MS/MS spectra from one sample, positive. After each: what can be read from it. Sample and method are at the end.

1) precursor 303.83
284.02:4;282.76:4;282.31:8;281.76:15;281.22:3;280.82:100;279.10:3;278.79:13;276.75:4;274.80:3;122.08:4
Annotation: Reads as inorganic or metal-containing ion. Retention time: 18.8 min.

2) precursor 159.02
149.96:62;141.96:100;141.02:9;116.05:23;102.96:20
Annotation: Reads as inorganic or metal-containing ion. Retention time: 19.1 min.

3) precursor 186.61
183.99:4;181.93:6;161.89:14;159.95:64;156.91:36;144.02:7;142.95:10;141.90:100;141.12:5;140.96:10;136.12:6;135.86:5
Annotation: Reads as inorganic or metal-containing ion. Retention time: 19.5 min.

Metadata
Organism: Fungi
Instrument: amaZon X
Preparation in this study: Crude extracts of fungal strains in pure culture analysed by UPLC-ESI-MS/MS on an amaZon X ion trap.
Run details: method: UPLC-ESI-MS/MS, amaZon X; material: crude extract of pure fungal culture; setting: root endosphere isolate
Study: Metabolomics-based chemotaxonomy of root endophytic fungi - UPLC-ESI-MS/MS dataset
